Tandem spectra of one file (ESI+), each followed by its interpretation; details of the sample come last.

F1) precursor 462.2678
107.086[0.09] = C8H11+,126.022[0.73] = C2H8NO3S+,159.117[0.13] = C12H15+,199.148[0.17] = C15H19+,208.064[0.20] = C7H14NO4S+,209.133[0.32] = C16H17+,211.149[0.10] = C16H19+,213.164[0.15] = C16H21+
227.143[0.25] = C16H19O+,227.179[0.12],241.195[0.10] = C18H25+,319.242[0.43] = C24H31+,337.253[0.81] = C24H33O+,462.267[1.00] = C26H40NO4S+ precursor
Result: Ion formula probably C26H40NO4S+. May be an in-source fragment. Confidence 0.64. Observed at 6.0 min.

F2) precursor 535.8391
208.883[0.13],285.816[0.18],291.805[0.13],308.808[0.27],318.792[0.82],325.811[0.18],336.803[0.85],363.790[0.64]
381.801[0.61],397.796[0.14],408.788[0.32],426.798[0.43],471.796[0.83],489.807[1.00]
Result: Likely inorganic or metal-containing ion. Confidence 0.80. Observed at 6.4 min.

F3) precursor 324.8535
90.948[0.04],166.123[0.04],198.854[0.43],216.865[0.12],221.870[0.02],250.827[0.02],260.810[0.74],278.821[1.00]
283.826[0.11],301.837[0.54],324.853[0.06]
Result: Likely inorganic or metal-containing ion. Confidence 0.80. Observed at 6.0 min.

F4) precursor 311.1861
86.097[0.03],111.045[0.04] = C6H7O2+,152.107[0.12],153.055[0.08] = C8H9O3+,166.123[0.02],181.049[0.05] = C9H9O4+,181.122[0.03],191.106[0.03]
209.117[1.00] = C12H17O3+,237.112[0.85] = C13H17O4+ (C4H10O lost),244.842[0.05],255.123[0.18] = C13H19O5+ (C4H8 lost),293.175[0.10] = C17H25O4+ (H2O lost),311.186[0.09] = C17H27O5+ precursor
Result: Likely formula C17H26O5 ([M+H]+, ion C17H27O5+). Confidence 0.83. Observed at 6.2 min.

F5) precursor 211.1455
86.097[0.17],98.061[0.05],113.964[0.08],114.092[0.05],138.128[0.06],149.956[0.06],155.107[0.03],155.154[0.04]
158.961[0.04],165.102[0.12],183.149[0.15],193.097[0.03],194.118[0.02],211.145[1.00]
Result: Precursor loses NH3 to 194.118. By mass alone: 165.102 C9H13N2O+, 155.154 C9H19N2+, 155.107 C9H15O2+, 138.128 C9H16N+, 114.092 C6H12NO+, 98.061 C5H8NO+, 86.097 C5H12N+. Commonly read as 86.097 (leucine or isoleucine immonium), though other structures fit. No confident formula. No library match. Observed at 6.2 min.

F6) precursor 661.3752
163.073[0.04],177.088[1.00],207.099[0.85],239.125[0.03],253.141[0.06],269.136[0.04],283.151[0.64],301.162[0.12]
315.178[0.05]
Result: Formula candidates: C31H58NaO13+, score 0.26. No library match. Observed at 6.1 min.

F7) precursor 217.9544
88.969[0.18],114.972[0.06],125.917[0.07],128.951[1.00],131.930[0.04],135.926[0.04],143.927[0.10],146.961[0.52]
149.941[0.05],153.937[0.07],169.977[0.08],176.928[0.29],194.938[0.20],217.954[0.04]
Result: Likely inorganic or metal-containing ion. Confidence 0.80. Observed at 6.1 min.

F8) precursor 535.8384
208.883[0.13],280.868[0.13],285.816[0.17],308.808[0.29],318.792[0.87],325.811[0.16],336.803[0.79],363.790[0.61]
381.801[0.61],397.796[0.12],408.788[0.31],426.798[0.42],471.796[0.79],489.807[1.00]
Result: Likely inorganic or metal-containing ion. Confidence 0.80. Observed at 6.2 min.

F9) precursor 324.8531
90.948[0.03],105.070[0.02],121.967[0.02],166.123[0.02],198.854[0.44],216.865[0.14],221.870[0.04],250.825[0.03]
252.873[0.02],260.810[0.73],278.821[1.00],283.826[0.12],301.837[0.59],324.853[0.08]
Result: Likely inorganic or metal-containing ion. Confidence 0.80. Observed at 6.3 min.

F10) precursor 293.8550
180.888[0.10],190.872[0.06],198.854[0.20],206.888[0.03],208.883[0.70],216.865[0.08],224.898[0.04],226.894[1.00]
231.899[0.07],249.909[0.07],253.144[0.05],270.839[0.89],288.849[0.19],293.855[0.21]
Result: Likely inorganic or metal-containing ion. Confidence 0.80. Observed at 6.3 min.

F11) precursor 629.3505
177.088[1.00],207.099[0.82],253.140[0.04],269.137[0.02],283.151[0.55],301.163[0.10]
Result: Formula candidates: C30H54NaO12+, score 0.28. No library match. Observed at 6.1 min.

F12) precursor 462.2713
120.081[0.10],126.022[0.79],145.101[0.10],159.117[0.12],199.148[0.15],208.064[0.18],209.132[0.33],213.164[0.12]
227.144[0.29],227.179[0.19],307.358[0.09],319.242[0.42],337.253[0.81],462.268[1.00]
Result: By mass alone: 159.117 C12H15+, 145.101 C11H13+, 120.081 C8H10N+. No confident formula. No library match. Observed at 6.1 min.

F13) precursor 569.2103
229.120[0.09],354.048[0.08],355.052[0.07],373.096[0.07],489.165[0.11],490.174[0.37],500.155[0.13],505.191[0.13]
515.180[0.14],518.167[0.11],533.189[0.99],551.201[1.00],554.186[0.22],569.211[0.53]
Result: Precursor loses H2O to 551.201, 2 H2O to 533.189, 3 H2O to 515.180. No confident formula. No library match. Observed at 6.1 min.

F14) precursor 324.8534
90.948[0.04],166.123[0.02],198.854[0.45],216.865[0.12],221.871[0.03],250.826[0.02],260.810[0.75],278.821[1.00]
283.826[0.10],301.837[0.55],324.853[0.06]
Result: Likely inorganic or metal-containing ion. Confidence 0.80. Observed at 6.1 min.

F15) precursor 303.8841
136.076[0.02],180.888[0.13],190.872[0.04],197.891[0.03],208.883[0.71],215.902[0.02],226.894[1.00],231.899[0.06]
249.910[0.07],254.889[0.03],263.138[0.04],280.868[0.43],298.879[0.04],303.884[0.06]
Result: Likely inorganic or metal-containing ion. Confidence 0.80. Observed at 6.2 min.

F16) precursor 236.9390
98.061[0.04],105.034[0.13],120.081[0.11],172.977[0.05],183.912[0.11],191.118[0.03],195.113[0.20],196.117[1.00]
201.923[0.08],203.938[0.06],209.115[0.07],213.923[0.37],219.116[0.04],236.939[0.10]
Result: Likely inorganic or metal-containing ion. A better scan would help confirm this. Confidence 0.78. Observed at 6.1 min.

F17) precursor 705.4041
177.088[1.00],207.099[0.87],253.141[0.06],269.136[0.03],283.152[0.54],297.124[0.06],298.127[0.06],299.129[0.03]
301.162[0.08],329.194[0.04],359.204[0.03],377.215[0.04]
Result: No confident formula. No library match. Observed at 6.3 min.

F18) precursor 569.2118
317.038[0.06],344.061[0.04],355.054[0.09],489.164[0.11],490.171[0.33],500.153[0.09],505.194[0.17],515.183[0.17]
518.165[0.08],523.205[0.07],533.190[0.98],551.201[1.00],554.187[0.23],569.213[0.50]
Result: Precursor loses H2O to 551.201, 2 H2O to 533.190, CH2O2 + H2O to 505.194. Formula candidates: C27H34N2NaO10+, score 0.46. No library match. Observed at 6.0 min.

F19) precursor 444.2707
86.097[0.07] = C5H12N+,126.092[0.05] = C7H12NO+,140.107[0.07] = C8H14NO+,158.118[0.07] = C8H16NO2+,165.088[0.08],169.133[0.08] = C9H17N2O+,177.088[0.10],195.099[0.06]
207.099[0.06],239.176[0.16] = C13H23N2O2+,241.155[0.12] = C12H21N2O3+,285.181[1.00] = C14H25N2O4+,299.197[0.36] = C15H27N2O4+,444.272[0.13] = C21H38N3O7+ precursor
Result: Likely formula C21H37N3O7 ([M+H]+, ion C21H38N3O7+). Class: Carboxylic acids and derivatives. Confidence 0.85. Observed at 6.1 min.

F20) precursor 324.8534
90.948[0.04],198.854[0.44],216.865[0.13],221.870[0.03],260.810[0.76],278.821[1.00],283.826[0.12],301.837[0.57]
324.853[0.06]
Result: Likely inorganic or metal-containing ion. Confidence 0.80. Observed at 6.2 min.

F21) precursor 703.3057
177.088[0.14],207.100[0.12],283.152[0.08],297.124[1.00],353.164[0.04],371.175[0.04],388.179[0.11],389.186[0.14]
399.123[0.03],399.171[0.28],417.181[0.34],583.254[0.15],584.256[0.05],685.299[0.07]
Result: No confident formula. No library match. Observed at 6.4 min.

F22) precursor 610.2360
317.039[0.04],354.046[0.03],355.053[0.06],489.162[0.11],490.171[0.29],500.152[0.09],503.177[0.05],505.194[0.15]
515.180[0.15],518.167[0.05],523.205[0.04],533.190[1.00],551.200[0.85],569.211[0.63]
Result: No confident formula. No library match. Observed at 6.1 min.

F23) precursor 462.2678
107.086[0.11] = C8H11+,126.022[0.63] = C2H8NO3S+,157.101[0.10] = C12H13+,159.117[0.11] = C12H15+,199.148[0.13] = C15H19+,208.065[0.15],209.133[0.30] = C16H17+,213.164[0.15] = C16H21+
227.143[0.26] = C16H19O+,227.180[0.11] = C17H23+,270.839[0.11],319.243[0.30] = C24H31+,337.252[0.66] = C24H33O+,462.268[1.00] = C26H40NO4S+ precursor
Result: Ion formula probably C26H40NO4S+. Confidence 0.64. Observed at 6.1 min.

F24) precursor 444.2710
86.097[0.05] = C5H12N+,140.107[0.08] = C8H14NO+,144.102[0.04] = C7H14NO2+,158.118[0.06] = C8H16NO2+,169.134[0.06] = C9H17N2O+,195.149[0.05] = C11H19N2O+,239.176[0.17] = C13H23N2O2+,241.155[0.10] = C12H21N2O3+
253.191[0.06] = C14H25N2O2+,255.171[0.05] = C13H23N2O3+,285.181[1.00] = C14H25N2O4+,299.197[0.36] = C15H27N2O4+,313.176[0.05] = C15H25N2O5+,444.271[0.12] = C21H38N3O7+ precursor
Result: Likely formula C21H37N3O7 ([M+H]+, ion C21H38N3O7+). Class: Carboxylic acids and derivatives. Confidence 0.87. Observed at 6.0 min.

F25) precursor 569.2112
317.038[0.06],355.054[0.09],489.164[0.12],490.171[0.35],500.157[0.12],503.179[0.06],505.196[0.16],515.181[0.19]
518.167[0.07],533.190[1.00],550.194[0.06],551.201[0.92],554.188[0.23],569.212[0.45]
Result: Precursor loses H2O to 551.201, 2 H2O to 533.190, 3 H2O to 515.181, CH2O2 + H2O to 505.196. Formula candidates: C27H34N2NaO10+, score 0.80. Top candidate: [M+Na]+ of C27H34N2O10. If C27H34N2NaO10+: main product ions: 551.201 C27H32N2NaO9+, 505.196 C26H30N2NaO7+, 500.157 C25H26NO10+, 490.171 C24H28NO10+, 355.054 C15H12N2NaO7+, 317.038 C12H10N2NaO7+. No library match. Observed at 5.9 min.

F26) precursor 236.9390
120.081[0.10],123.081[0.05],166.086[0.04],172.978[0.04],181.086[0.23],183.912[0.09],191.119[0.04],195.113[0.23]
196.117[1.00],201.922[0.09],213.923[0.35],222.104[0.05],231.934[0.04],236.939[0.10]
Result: Likely inorganic or metal-containing ion. A better scan would help confirm this. Confidence 0.78. Observed at 6.2 min.

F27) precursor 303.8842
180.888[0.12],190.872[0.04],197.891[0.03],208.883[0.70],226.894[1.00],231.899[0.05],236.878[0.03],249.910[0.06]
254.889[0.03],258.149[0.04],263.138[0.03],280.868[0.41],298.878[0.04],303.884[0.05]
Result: Likely inorganic or metal-containing ion. Confidence 0.80. Observed at 6.1 min.

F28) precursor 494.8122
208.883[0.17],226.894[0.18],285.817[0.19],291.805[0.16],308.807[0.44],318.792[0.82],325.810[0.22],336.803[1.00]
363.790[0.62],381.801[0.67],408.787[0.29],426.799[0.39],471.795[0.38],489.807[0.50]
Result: Likely inorganic or metal-containing ion. Confidence 0.80. Observed at 6.4 min.

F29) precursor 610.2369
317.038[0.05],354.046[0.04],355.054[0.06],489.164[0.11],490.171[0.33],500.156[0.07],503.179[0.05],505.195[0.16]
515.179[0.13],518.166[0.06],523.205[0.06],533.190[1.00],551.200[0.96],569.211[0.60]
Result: No confident formula. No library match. Observed at 5.9 min.

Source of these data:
Sample origin: Alteromonas
Acquired on: Q Exactive
Method: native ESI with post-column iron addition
Genotype: wild type
Extract: PPL SPE, not acidified
Medium: iron-supplemented medium
Project: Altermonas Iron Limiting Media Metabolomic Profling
